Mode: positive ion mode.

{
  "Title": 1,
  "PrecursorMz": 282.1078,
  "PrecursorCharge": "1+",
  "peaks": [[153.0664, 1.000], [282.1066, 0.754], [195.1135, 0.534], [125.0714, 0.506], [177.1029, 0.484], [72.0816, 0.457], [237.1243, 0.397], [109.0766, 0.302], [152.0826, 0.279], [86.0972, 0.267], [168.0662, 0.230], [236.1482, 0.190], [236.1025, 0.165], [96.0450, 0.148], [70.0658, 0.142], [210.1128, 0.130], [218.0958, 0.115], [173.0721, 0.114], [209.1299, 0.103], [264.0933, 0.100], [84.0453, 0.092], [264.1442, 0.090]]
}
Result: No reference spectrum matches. Tentative formulas, best first: C12H16N3O5+, score 0.83. The first would be C12H15N3O5 as [M+H]+. Under C12H16N3O5+: fragments: 210.1128 C11H16NO3+, 195.1135 C10H15N2O2+, 177.1029 C10H13N2O+, 173.0721 C10H9N2O+, 168.0662 C8H10NO3+, 153.0664 C7H9N2O2+, 152.0826 C7H10N3O+, 125.0714 C6H9N2O+, 109.0766 C6H9N2+, 96.0450 C5H6NO+, 86.0972 C5H12N+, 84.0453 C4H6NO+, 72.0816 C4H10N+, 70.0658 C4H8N+. Neutral losses: CH2O2 to 236.1025, C5H7NO3 to 153.0664. tR 7.6 min.

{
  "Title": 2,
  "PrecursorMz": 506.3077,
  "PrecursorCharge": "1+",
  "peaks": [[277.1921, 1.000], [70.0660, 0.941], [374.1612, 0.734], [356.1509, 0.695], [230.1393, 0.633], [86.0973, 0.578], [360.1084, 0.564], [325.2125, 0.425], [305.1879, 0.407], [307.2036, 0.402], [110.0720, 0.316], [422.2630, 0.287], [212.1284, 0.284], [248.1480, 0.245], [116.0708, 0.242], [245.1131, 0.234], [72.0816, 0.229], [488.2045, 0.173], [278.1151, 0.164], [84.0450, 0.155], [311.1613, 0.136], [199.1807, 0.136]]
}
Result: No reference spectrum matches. Formula: undetermined. Small ions: 116.0708 C5H10NO2+, 110.0720 C5H8N3+, 86.0973 C5H12N+, 84.0450 C4H6NO+, 72.0816 C4H10N+, 70.0660 C4H8N+. tR 7.6 min.

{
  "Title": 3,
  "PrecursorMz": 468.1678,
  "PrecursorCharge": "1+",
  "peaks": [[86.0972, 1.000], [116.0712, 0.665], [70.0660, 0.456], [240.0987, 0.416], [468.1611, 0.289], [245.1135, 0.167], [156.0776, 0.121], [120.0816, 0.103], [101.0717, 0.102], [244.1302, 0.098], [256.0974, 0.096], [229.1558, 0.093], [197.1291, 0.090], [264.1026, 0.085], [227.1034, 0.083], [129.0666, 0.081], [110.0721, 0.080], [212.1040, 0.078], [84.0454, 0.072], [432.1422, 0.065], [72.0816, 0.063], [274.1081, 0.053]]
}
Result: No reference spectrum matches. Tentative formulas, best first: C21H27N5NaO4S+, score 0.18. Small ions: 156.0776 C6H10N3O2+, 129.0666 C5H9N2O2+, 120.0816 C8H10N+, 116.0712 C5H10NO2+, 110.0721 C5H8N3+, 101.0717 C4H9N2O+, 86.0972 C5H12N+, 84.0454 C4H6NO+, 72.0816 C4H10N+, 70.0660 C4H8N+. tR 7.6 min.

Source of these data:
Source given for the study: cereal vinegar sediment (food)
Instrument: Q Exactive HF-X
Study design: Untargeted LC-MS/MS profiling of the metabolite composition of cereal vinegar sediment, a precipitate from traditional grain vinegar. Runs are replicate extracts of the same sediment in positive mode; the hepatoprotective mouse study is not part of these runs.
Method: positive mode, HSS T3, Q Exactive HF-X
Material: cereal vinegar sediment
Extract: 80% methanol
Project: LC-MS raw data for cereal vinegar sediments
